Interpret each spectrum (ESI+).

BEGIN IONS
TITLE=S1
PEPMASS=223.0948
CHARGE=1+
223.095 100 precursor
99.044 27 C5H7O2+ (loss of C5H9NaO2)
123.081 26
165.091 17 C10H13O2+ (loss of H3NaO2)
95.049 14 C6H7O+ (loss of C4H9NaO3)
151.076 13 C9H11O2+ (loss of CH5NaO2)
163.112 13
205.122 13
205.085 11
163.075 10 C10H11O2+ (loss of H5NaO2)
109.065 9 C7H9O+ (loss of C3H7NaO3)
206.117 9
95.086 8 C7H11+ (loss of C3H5NaO4)
145.101 8
135.080 8
159.117 7
107.086 6 C8H11+ (loss of C2H5NaO4)
93.070 6 C7H9+ (loss of C3H7NaO4)
END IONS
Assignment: Ion formula probably C10H16NaO4+. It comes off at 110 s.

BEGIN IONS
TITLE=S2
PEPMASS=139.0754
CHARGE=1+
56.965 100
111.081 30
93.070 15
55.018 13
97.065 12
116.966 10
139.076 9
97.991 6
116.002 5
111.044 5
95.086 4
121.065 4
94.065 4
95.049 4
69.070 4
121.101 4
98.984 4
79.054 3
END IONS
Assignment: Ion formula C8H11O2+; adduct and structure open. Some main peaks are unassigned, so the spectrum may be mixed. It comes off at 117 s.

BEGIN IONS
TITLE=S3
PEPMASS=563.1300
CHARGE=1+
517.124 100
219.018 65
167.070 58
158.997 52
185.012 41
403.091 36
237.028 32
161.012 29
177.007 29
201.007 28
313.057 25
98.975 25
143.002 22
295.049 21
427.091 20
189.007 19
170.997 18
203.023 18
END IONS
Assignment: Neutral losses: CH2O2 to 517.124. Ranked ion formulas (unconfirmed): C19H33O15P2+ (100% of fragment height). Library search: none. It comes off at 107 s.

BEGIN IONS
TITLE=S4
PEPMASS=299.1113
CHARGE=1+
194.058 100 C10H10O4+•
299.110 94 precursor
281.136 49
251.092 45 C13H15O5+ (loss of CH4O2)
185.081 45 C9H13O4+ (loss of C5H6O3)
197.081 43 C10H13O4+ (loss of C4H6O3)
209.081 42 C11H13O4+ (loss of C3H6O3)
263.091 42 C14H15O5+ (loss of 2 H2O)
259.065 39
268.070 26
223.097 26 C12H15O4+ (loss of C2H4O3)
192.078 24 C11H12O3+•
223.055 22
99.044 19 C5H7O2+
153.055 18 C8H9O3+ (loss of C6H10O4)
81.034 18 C5H5O+
182.058 18 C9H10O4+•
123.042 18
END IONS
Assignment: Ion formula probably C14H19O7+. This scan alone may not settle the call. It comes off at 105 s.

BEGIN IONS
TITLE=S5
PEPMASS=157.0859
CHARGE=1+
125.003 100
97.065 81 C6H9O+ (loss of C2H4O2)
111.080 76 C7H11O+ (loss of CH2O2)
139.075 60 C8H11O2+ (loss of H2O)
56.965 52
69.070 49 C5H9+ (loss of C3H4O3)
93.070 45 C7H9+ (loss of CH2O2 + H2O)
106.992 37
97.008 33
71.050 31 C4H7O+ (loss of C4H6O2)
121.101 29
157.086 27 precursor
83.086 25 C6H11+ (loss of C2H2O3)
85.029 19 C4H5O2+ (loss of C4H8O)
55.055 19 C4H7+ (loss of C4H6O3)
95.086 19 C7H11+ (loss of CH2O3)
139.112 16
99.081 16 C6H11O+ (loss of C2H2O2)
END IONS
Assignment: Ion C8H13O3+, likely [M+H]+ of C8H12O3; structure open. It comes off at 101 s.

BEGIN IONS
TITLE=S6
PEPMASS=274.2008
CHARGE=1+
153.091 100
135.117 94 C10H15+ (loss of C4H13NO4)
95.049 91 C6H7O+ (loss of C8H21NO3)
211.133 65 C12H19O3+ (loss of C2H9NO)
99.044 58 C5H7O2+ (loss of C9H21NO2)
93.070 47 C7H9+ (loss of C7H19NO4)
232.928 46
107.086 44 C8H11+ (loss of C6H17NO4)
109.065 36 C7H9O+ (loss of C7H19NO3)
155.071 28
239.091 27
151.112 27
123.080 25
221.118 25
239.128 24
250.939 24
95.086 24 C7H11+ (loss of C7H17NO4)
111.081 22 C7H11O+ (loss of C7H17NO3)
END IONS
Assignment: Ion C14H28NO4+, likely [M+NH4]+ of C14H24O4; structure open. It comes off at 102 s.

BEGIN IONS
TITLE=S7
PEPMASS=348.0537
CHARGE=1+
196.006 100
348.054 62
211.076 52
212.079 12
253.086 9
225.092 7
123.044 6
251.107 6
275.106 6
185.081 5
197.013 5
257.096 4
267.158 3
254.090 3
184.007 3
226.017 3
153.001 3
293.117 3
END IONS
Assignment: Ranked ion formulas (unconfirmed): C16H14NO6S+ (66% of fragment height). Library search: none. It comes off at 115 s.

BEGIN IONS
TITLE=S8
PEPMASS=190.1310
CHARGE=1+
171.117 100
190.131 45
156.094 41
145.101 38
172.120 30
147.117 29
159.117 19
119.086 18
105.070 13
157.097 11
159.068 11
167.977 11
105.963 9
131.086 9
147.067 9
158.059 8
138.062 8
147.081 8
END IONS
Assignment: Ion formula probably C13H17O+. The selected precursor is its M+1 isotope peak. It comes off at 114 s.

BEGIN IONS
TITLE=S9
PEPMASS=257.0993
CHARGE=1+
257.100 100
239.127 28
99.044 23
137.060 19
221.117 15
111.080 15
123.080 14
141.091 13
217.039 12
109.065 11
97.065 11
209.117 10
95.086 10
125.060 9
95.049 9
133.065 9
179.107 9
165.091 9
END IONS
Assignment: Low-mass fragments fit 95.086 C7H11+. No formula scored well. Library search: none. It comes off at 108 s.

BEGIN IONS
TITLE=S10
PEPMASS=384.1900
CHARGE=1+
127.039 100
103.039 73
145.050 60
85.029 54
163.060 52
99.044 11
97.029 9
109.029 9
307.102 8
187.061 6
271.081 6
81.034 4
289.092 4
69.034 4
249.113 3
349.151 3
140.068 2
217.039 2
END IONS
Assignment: Low-mass fragments fit 103.039 C4H7O3+, 85.029 C4H5O2+. No formula scored well. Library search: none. It comes off at 103 s.

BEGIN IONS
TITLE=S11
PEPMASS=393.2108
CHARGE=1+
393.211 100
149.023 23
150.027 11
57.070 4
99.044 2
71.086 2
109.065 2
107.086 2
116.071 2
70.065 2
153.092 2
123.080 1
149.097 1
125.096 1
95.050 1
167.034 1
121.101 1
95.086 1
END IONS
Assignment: Low-mass fragments fit 153.092 C9H13O2+, 149.097 C10H13O+, 116.071 C5H10NO2+, 107.086 C8H11+, 99.044 C5H7O2+, 95.086 C7H11+, 95.050 C6H7O+, 71.086 C5H11+, 70.065 C4H8N+, 57.070 C4H9+. No formula scored well. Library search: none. It comes off at 120 s.

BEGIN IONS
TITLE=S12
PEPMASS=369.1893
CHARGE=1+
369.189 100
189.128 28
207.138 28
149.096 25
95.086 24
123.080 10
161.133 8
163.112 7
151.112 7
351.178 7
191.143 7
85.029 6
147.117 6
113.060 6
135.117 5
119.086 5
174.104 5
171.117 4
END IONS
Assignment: Neutral losses: H2O to 351.178, C6H12O6 to 189.128. Ranked ion formulas (unconfirmed): C19H29O7+ (96% of fragment height). Under C19H29O7+: fragments: 207.138 C13H19O2+, 191.143 C13H19O+, 189.128 C13H17O+, 171.117 C13H15+, 163.112 C11H15O+, 161.133 C12H17+, 151.112 C10H15O+, 149.096 C10H13O+, 147.117 C11H15+, 135.117 C10H15+, 119.086 C9H11+, 113.060 C6H9O2+, 95.086 C7H11+, 85.029 C4H5O2+. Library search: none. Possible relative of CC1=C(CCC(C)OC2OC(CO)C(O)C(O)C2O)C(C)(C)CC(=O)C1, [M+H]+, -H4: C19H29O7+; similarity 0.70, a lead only. It comes off at 117 s.

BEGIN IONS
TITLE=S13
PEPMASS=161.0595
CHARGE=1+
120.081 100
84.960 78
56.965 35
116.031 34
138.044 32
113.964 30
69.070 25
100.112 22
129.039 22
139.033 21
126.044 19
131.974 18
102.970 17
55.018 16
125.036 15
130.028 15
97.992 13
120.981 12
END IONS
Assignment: Low-mass fragments fit 69.070 C5H9+, 55.018 C3H3O+. No formula scored well. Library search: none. It comes off at 102 s.

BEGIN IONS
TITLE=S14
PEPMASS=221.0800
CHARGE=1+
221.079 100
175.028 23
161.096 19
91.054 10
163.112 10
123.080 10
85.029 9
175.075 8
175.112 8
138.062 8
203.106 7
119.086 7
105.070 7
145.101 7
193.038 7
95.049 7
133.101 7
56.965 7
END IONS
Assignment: Neutral losses: CH2O2 to 175.075. Low-mass fragments fit 145.101 C11H13+, 119.086 C9H11+, 105.070 C8H9+, 91.054 C7H7+, 85.029 C4H5O2+. No formula scored well. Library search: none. It comes off at 113 s.

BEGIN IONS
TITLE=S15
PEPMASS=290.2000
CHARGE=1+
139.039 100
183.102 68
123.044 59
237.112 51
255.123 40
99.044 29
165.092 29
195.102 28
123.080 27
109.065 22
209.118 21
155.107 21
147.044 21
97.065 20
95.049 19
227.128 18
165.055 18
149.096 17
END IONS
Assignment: No formula scored well. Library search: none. It comes off at 120 s.

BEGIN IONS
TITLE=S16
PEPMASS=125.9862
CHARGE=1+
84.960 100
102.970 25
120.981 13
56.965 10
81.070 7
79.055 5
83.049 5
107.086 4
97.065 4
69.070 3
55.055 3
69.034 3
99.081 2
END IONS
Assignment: Likely calcium adduct ion: CaC3H4NO2+. It comes off at 102 s.

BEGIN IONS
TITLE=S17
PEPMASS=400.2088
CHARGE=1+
104.107 100 C5H14NO+
184.074 96 C5H15NO4P+
400.208 30 precursor
86.097 16 C5H12N+
167.070 9 C9H11O3+
382.199 8 C16H33NO7P+ (loss of H2O)
168.074 6
217.143 5 C11H21O4+ (loss of C5H14NO4P)
125.000 5 C2H6O4P+
60.081 4
85.029 4
145.050 2
140.068 2
185.078 2
END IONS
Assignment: A weak lead: LPC 8:0;O, C16H34NO8P, [M+H]+. It comes off at 110 s.

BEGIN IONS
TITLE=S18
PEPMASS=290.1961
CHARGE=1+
139.039 100 C7H7O3+ (loss of C7H21NO2)
123.044 60 C7H7O2+ (loss of C7H21NO3)
237.113 26
151.039 24 C8H7O3+ (loss of C6H21NO2)
165.055 20
195.102 19 C11H15O3+ (loss of C3H13NO2)
147.044 16 C9H7O2+ (loss of C5H21NO3)
255.123 16
95.049 15 C6H7O+ (loss of C8H21NO4)
209.117 13 C12H17O3+ (loss of C2H11NO2)
99.044 12 C5H7O2+ (loss of C9H21NO3)
191.106 11 C12H15O2+ (loss of C2H13NO3)
109.065 11 C7H9O+ (loss of C7H19NO4)
135.081 10
125.060 9 C7H9O2+ (loss of C7H19NO3)
207.065 9
149.097 9 C10H13O+ (loss of C4H15NO4)
153.091 9 C9H13O2+ (loss of C5H15NO3)
END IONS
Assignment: Ion formula probably C14H28NO5+. This scan alone may not settle the call. It comes off at 109 s.

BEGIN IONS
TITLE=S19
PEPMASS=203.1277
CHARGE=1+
139.075 100 C8H11O2+ (loss of C2H8O2)
167.071 30
111.081 21 C7H11O+ (loss of C3H8O3)
93.070 18 C7H9+ (loss of C3H10O4)
107.086 13 C8H11+ (loss of C2H8O4)
121.101 12
167.107 10 C10H15O2+ (loss of 2 H2O)
95.086 8 C7H11+ (loss of C3H8O4)
83.086 6 C6H11+ (loss of C4H8O4)
155.107 6 C9H15O2+ (loss of CH4O2)
81.070 6 C6H9+ (loss of C4H10O4)
97.065 6 C6H9O+ (loss of C4H10O3)
123.081 6
121.065 6 C8H9O+ (loss of C2H10O3)
149.096 5 C10H13O+ (loss of 3 H2O)
55.055 5 C4H7+ (loss of C6H12O4)
125.096 5
137.096 5 C9H13O+ (loss of CH6O3)
END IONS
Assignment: [M+H]+ of C10H18O4; a weak lead is Sebacic acid, O=C(O)CCCCCCCCC(=O)O or something close to it. It comes off at 102 s.
Ranked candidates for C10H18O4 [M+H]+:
Sebacic acid, O=C(O)CCCCCCCCC(=O)O (42%)
something else (58%)

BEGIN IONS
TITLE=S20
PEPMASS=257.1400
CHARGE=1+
99.044 100 C5H7O2+ (loss of C8H14O3)
102.092 45
123.117 42 C9H15+ (loss of C4H6O5)
107.086 39 C8H11+ (loss of C5H10O5)
81.070 38 C6H9+ (loss of C7H12O5)
123.080 36
241.107 34 C12H17O5+ (loss of CH4)
109.065 33 C7H9O+ (loss of C6H12O4)
193.139 32
111.081 32 C7H11O+ (loss of C6H10O4)
125.096 31
239.127 30 C13H19O4+ (loss of H2O)
153.091 30 C9H13O2+ (loss of C4H8O3)
95.049 30 C6H7O+ (loss of C7H14O4)
97.065 30 C6H9O+ (loss of C7H12O4)
95.086 29 C7H11+ (loss of C6H10O5)
202.108 28
221.118 28 C13H17O3+ (loss of 2 H2O)
END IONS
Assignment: Ion C13H21O5+, likely [M+H]+ of C13H20O5; structure open. This scan alone may not settle the call. It comes off at 116 s.
Ranked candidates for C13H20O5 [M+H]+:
2-[4-(3-Hydroxypropyl)-2-methoxyphenoxy]-1,3-propanediol, COc1cc(CCCO)ccc1OC(CO)CO (18%)
something else (82%)

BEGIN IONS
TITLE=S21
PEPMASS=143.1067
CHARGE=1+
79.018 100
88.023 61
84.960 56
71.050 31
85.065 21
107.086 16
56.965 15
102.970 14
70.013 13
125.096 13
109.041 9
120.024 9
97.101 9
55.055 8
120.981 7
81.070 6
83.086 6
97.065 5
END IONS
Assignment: Ion C8H15O2+, likely [M+H]+ of C8H14O2; structure open. Some main peaks are unassigned, so the spectrum may be mixed. It comes off at 121 s.

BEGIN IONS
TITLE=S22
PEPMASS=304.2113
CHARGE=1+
251.128 100
99.044 82 C5H7O2+
223.133 70 C13H19O3+ (loss of C2H11NO2)
269.138 69
241.144 53 C13H21O4+ (loss of C2H9NO)
97.065 46 C6H9O+
109.065 43 C7H9O+ (loss of C8H21NO4)
111.080 43 C7H11O+ (loss of C8H19NO4)
205.123 42 C13H17O2+ (loss of C2H13NO3)
233.118 40
123.080 39
183.102 37
191.107 36 C12H15O2+ (loss of C3H15NO3)
209.118 36 C12H17O3+ (loss of C3H13NO2)
95.049 35 C6H7O+
169.086 35
165.091 33 C10H13O2+ (loss of C5H17NO3)
163.111 32 C11H15O+ (loss of C4H15NO4)
END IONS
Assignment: Ion formula probably C15H30NO5+. This scan alone may not settle the call. It comes off at 117 s.

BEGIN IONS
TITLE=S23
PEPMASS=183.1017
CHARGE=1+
125.060 100 C7H9O2+ (loss of C3H6O)
113.964 94
165.091 92 C10H13O2+ (loss of H2O)
123.081 78
99.044 77 C5H7O2+ (loss of C5H8O)
137.096 71 C9H13O+ (loss of CH2O2)
183.102 51 precursor
95.086 50 C7H11+ (loss of C3H4O3)
131.974 49
97.065 44 C6H9O+ (loss of C4H6O2)
93.070 40 C7H9+ (loss of C3H6O3)
119.086 37 C9H11+ (loss of CH2O2 + H2O)
147.080 30 C10H11O+ (loss of 2 H2O)
155.107 28 C9H15O2+ (loss of CO)
81.070 24 C6H9+ (loss of C4H6O3)
159.969 22
95.049 21 C6H7O+ (loss of C4H8O2)
123.044 20 C7H7O2+ (loss of C3H8O)
END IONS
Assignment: Ion C10H15O3+, likely [M+H]+ of C10H14O3; structure open. It comes off at 121 s.

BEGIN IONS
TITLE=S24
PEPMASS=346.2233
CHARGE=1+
265.143 100 C15H21O4+ (loss of C2H11NO2)
283.154 81 C15H23O5+ (loss of C2H9NO)
211.076 75
99.044 42 C5H7O2+
121.101 37
123.044 30 C7H7O2+
299.116 29
137.059 27 C8H9O2+
183.102 26 C10H15O3+ (loss of C7H17NO3)
247.133 26 C15H19O3+ (loss of C2H13NO3)
109.065 25 C7H9O+
300.120 21
95.049 21 C6H7O+
149.096 20 C10H13O+ (loss of C7H19NO5)
95.086 19 C7H11+
165.091 18 C10H13O2+ (loss of C7H19NO4)
167.107 17 C10H15O2+ (loss of C7H17NO4)
185.081 17 C9H13O4+ (loss of C8H19NO2)
END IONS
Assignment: Ion formula probably C17H32NO6+. This scan alone may not settle the call. It comes off at 118 s.

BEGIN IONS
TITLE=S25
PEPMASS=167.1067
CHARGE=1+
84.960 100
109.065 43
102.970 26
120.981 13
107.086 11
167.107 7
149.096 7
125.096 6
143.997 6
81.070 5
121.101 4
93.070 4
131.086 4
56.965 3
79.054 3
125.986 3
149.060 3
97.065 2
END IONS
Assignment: Ion C10H15O2+, likely [M+H]+ of C10H14O2; structure open. Some main peaks are unassigned, so the spectrum may be mixed. It comes off at 118 s.

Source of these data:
Organism or sample type: Homo sapiens
MS platform: Q Exactive
Study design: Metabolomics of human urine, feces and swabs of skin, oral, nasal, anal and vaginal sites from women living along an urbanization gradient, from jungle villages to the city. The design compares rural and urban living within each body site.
Clinical group: healthy
Method: C18 positive ESI, Q Exactive
Extract: ethanol-water (9:1)
Material: oral cavity
Title: Amerindians UrbanizationGradient
MassIVE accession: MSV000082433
